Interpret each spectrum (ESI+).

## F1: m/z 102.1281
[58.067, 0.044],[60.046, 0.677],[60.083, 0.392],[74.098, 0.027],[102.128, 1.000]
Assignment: Tentative composition C6H16N+. Observed at 4.5 min.

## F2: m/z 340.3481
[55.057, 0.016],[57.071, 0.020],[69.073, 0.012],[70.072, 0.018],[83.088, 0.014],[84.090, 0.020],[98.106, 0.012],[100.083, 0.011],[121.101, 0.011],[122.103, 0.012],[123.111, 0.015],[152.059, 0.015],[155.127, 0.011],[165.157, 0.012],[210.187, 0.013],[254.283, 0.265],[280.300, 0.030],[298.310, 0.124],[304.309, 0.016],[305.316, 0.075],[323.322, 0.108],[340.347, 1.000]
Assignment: Likely the lipid FA 22:1 amide (C22H43NO, [M+H]+). What was isolated is the M+2 isotope of that ion. Confidence 0.79. Observed at 4.5 min.

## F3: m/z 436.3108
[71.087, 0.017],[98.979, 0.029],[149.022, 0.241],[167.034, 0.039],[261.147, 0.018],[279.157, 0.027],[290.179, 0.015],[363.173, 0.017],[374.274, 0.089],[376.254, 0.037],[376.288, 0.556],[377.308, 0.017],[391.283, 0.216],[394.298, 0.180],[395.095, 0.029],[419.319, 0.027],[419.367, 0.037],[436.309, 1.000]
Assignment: Neutral losses: C2H2O to 394.298, C2H4O2 to 376.288. No formula scored well. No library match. Observed at 4.6 min.

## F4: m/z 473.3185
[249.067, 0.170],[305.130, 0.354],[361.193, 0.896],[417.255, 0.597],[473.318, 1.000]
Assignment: Tentative composition C29H46O3P+. Class: Benzene and substituted derivatives. Confidence 0.72. Observed at 4.6 min.
Fragment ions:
  m/z 249.067 C13H14O3P+
  m/z 305.130 C17H22O3P+
  m/z 361.193 C21H30O3P+
  m/z 417.255 C25H38O3P+
  m/z 473.318 precursor
Ranked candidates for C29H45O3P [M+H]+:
  CC(C)(C)c1ccc(OP(C)(=O)Oc2ccc(C(C)(C)C)cc2C(C)(C)C)c(C(C)(C)C)c1 30%
  bis(2,4-ditert-butylphenyl) methyl phosphite, COP(Oc1ccc(C(C)(C)C)cc1C(C)(C)C)Oc1ccc(C(C)(C)C)cc1C(C)(C)C 11%
  Cc1cc(C(C)(C)C)c(OP(O)Oc2ccc(C(C)(C)C)cc2C(C)(C)C)c(C(C)(C)C)c1 4%
  Cc1cc(C(C)(C)C)cc(C(C)(C)C)c1OP(O)Oc1ccc(C(C)(C)C)cc1C(C)(C)C 3%
  other 52%

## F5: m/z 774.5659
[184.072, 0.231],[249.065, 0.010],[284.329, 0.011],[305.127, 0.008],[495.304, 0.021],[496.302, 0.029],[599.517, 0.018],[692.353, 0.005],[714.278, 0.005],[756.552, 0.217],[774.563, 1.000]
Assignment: Tentatively the lipid PC 34:2;O (C42H80NO9P, [M+H]+). Confidence 0.68. Observed at 4.6 min.
Fragment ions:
  m/z 184.072 C5H15NO4P+
  m/z 249.065 C13H14O3P+
  m/z 284.329 C19H42N+
  m/z 495.304 C24H48O8P+
  m/z 496.302 C23H47NO8P+
  m/z 599.517 C36H72O4P+
  m/z 756.552 C42H79NO8P+
  m/z 774.563 precursor

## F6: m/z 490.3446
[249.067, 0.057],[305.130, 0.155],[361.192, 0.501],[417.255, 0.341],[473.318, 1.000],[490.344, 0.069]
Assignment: Tentative composition C29H49NO3P+. Confidence 0.78. Observed at 4.6 min.
Fragment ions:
  m/z 249.067 C13H14O3P+
  m/z 305.130 C17H22O3P+
  m/z 361.192 C21H30O3P+
  m/z 417.255 C25H38O3P+
  m/z 473.318 C29H46O3P+
  m/z 490.344 precursor
Ranked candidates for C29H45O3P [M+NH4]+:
  bis(2,4-ditert-butylphenyl) methyl phosphite, COP(Oc1ccc(C(C)(C)C)cc1C(C)(C)C)Oc1ccc(C(C)(C)C)cc1C(C)(C)C 30%
  CC(C)(C)c1ccc(OP(C)(=O)Oc2ccc(C(C)(C)C)cc2C(C)(C)C)c(C(C)(C)C)c1 11%
  other 59%

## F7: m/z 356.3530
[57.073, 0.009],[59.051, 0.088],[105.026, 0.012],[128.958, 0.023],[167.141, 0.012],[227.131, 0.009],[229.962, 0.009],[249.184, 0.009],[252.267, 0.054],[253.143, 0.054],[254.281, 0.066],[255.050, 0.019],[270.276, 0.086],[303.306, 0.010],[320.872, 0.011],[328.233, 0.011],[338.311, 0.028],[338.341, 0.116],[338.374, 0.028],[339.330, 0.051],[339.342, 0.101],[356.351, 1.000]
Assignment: Ion C22H46NO2+, likely [M+H]+ of C22H45NO2; structure open. Observed at 4.7 min.

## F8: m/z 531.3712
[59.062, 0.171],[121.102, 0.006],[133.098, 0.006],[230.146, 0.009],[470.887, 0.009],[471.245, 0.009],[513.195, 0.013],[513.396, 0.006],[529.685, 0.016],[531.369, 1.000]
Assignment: Tentative composition C31H52N2O3P+. Another ion of the same compound would help confirm this. Observed at 4.7 min.

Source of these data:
Source: Homo sapiens
Material: cells
Genotype: GCKR wild type overexpression
Strain: Huh7 Lok cell line
Method: QTOF positive mode
Dose: 200 uM
Treatment: oleic acid
Time: 24 h
Medium: delipidated serum DMEM
Project: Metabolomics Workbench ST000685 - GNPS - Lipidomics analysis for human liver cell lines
Tags: Metabolomics Workbench, ST000685, MS analysis
